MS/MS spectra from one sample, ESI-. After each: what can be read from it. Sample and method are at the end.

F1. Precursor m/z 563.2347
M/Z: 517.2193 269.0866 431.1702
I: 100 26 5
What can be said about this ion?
Ion formula C25H39O14-; adduct and structure open. This scan alone may not settle the call. Some main peaks are unassigned, so the spectrum may be mixed. RT = 2302 s CE 35.

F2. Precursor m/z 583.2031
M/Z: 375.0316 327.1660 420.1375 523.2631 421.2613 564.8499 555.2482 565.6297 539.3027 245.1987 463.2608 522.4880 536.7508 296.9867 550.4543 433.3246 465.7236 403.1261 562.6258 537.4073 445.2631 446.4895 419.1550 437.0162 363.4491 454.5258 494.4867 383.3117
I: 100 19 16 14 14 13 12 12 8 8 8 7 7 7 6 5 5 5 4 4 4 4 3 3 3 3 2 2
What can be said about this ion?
Best ion formula, uncertain: C27H35O14-. This scan alone may not settle the call. Some main peaks are unassigned, so the spectrum may be mixed. RT = 2302 s CE 35.

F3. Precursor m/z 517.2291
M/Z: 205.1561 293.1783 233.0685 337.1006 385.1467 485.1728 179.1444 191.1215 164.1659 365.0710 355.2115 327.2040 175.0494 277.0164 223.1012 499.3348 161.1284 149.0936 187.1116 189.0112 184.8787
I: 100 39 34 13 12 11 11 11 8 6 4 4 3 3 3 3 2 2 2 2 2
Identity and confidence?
Best ion formula, uncertain: C24H37O12-. Another ion of the same compound would help confirm this. Some main peaks are unassigned, so the spectrum may be mixed. RT = 2304 s CE 35.

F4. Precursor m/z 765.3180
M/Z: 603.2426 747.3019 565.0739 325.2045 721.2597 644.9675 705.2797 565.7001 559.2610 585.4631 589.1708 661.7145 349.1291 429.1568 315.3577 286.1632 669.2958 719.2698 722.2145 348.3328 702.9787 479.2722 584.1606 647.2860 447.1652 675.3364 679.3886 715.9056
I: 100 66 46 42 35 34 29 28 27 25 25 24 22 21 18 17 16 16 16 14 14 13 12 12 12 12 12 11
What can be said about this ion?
Best ion formula, uncertain: C34H53O19-. This scan alone may not settle the call. RT = 2309 s CE 35.

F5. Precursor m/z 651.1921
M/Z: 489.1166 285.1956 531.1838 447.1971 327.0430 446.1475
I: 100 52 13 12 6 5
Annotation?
Best ion formula, uncertain: C30H35O16-. This scan alone may not settle the call. RT = 2310 s CE 35.

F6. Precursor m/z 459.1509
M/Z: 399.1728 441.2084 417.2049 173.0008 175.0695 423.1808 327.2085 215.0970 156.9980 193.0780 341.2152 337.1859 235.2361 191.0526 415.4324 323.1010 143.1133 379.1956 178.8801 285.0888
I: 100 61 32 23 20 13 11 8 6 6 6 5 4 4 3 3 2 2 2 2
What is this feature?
Best ion formula, uncertain: C20H27O12-. This scan alone may not settle the call. Some main peaks are unassigned, so the spectrum may be mixed. RT = 2312 s CE 35.

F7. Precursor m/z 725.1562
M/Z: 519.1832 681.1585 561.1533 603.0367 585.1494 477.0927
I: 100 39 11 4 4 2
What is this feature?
Best ion formula, uncertain: C31H33O20-. This scan alone may not settle the call. RT = 2316 s CE 35.

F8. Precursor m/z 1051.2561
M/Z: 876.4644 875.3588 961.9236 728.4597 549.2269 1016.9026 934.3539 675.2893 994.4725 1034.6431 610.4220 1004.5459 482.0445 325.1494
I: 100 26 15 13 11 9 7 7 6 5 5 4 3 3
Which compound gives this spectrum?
Best ion formula, uncertain: C46H51O28-. This scan alone may not settle the call. Some main peaks are unassigned, so the spectrum may be mixed. RT = 2320 s CE 35.

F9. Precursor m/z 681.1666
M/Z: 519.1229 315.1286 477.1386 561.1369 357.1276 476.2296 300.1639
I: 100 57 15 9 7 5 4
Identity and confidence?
Best ion formula, uncertain: C30H33O18-. RT = 2322 s CE 35.

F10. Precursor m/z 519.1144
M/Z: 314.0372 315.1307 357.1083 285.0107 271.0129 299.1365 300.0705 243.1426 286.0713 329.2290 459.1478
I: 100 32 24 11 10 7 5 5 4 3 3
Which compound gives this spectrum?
Best ion formula, uncertain: C24H23O13-. This scan alone may not settle the call. Some main peaks are unassigned, so the spectrum may be mixed. RT = 2324 s CE 35.

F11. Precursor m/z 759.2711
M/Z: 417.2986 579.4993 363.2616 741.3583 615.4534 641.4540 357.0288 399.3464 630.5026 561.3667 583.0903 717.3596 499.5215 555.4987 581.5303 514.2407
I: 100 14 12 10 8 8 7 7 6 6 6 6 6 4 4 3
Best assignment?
Best ion formula, uncertain: C34H47O19-. This scan alone may not settle the call. RT = 2330 s CE 35.

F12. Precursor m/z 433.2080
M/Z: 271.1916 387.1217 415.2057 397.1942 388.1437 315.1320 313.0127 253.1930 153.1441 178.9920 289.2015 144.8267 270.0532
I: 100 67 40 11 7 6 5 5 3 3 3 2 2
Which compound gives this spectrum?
Best ion formula, uncertain: C20H33O10-. Some main peaks are unassigned, so the spectrum may be mixed. RT = 2333 s CE 35.

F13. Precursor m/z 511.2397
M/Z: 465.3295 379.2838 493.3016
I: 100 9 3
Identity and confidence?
Ion formula C22H39O13-; adduct and structure open. This scan alone may not settle the call. Some main peaks are unassigned, so the spectrum may be mixed. RT = 2335 s CE 35.

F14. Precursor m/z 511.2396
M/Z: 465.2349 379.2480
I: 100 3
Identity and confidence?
Ion formula C22H39O13-; adduct and structure open. RT = 2337 s CE 35.
Peak formulas, by exact mass: m/z 465.2349 C21H37O11- (CH2O2 lost)

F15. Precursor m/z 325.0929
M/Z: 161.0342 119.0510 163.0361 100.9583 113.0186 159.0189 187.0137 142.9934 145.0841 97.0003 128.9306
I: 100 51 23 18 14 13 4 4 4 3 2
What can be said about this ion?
Best ion formula, uncertain: C15H17O8-. Some main peaks are unassigned, so the spectrum may be mixed. RT = 2338 s CE 35.

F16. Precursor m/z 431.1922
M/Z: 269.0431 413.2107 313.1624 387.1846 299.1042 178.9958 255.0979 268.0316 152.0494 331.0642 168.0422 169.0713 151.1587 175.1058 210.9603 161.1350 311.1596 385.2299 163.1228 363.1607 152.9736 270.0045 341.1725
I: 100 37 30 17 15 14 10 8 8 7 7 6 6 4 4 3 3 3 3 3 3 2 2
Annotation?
Best ion formula, uncertain: C20H31O10-. This scan alone may not settle the call. Some main peaks are unassigned, so the spectrum may be mixed. RT = 2342 s CE 35.

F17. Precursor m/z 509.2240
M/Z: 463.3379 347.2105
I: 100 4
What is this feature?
Best ion formula, uncertain: C22H37O13-. This scan alone may not settle the call. Some main peaks are unassigned, so the spectrum may be mixed. RT = 2343 s CE 35.

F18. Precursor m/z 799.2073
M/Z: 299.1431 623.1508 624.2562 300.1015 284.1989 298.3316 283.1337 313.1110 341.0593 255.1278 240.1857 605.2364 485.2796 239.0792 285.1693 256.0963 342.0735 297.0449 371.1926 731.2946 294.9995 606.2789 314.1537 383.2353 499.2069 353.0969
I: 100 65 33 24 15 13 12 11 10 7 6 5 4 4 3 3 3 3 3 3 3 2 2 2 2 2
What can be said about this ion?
Tentatively isoscoparin 2''-[6-(E)-feruloylglucoside], COc1cc(C=CC(=O)OCC2OC(OC3C(c4c(O)cc5oc(-c6ccc(O)c(OC)c6)cc(=O)c5c4O)OC(CO)C(O)C3O)C(O)C(O)C2O)ccc1O or a related isomer (C38H40O19, [M-H]-). This scan alone may not settle the call. RT = 2344 s CE 35.
Peak formulas, by exact mass: m/z 283.1337 C18H19O3-; m/z 299.1431 C22H19O-; m/z 300.1015 C17H16O5-•
Possible structures for C38H40O19 [M-H]- (probability): isoscoparin 2''-[6-(E)-feruloylglucoside], COc1cc(C=CC(=O)OCC2OC(OC3C(c4c(O)cc5oc(-c6ccc(O)c(OC)c6)cc(=O)c5c4O)OC(CO)C(O)C3O)C(O)C(O)C2O)ccc1O 0.09; COc1cc(C=CC(=O)OCC2OC(Oc3c(-c4ccc(O)c(OC)c4)oc4cc(O)cc(O)c4c3=O)C(OC3OC(C)C(O)C(O)C3O)C(O)C2O)ccc1O 0.08; CCC1OC(Oc2c(-c3ccc(O)c(O)c3)oc3cc(O)cc(O)c3c2=O)C(OC2OC(COC(=O)C=Cc3ccc(O)c(OC)c3)C(O)C(O)C2O)C(O)C1O 0.06; COc1cc(C=CC(=O)OCC2OC(OC3C(Oc4c(-c5ccc(O)c(O)c5)oc5cc(C)cc(O)c5c4=O)OC(CO)C(O)C3O)C(O)C(O)C2O)ccc1O 0.04; Isorhamnetin 3-(3'''-ferulylrobinobioside), COc1cc(C=CC(=O)OC2C(O)C(C)OC(OCC3OC(Oc4c(-c5ccc(O)c(OC)c5)oc5cc(O)cc(O)c5c4=O)C(O)C(O)C3O)C2O)ccc1O 0.03; other 0.70

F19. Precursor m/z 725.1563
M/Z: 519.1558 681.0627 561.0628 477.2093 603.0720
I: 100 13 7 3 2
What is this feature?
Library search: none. Ranked ion formulas (unconfirmed): C25H34N4O19P-, score 0.19. RT = 2346 s CE 35.

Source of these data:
Listed for the study as a whole: Petroselinum crispum, blank sample
Mass spectrometer: LTQ-FT (Thermo Fisher Scientific)
Sample: tissue: shoot; cultivar: Paramount; organism: Petroselinum crispum; treatment: greenhouse grown
Project: LC-MS analysis of parsley
Accession: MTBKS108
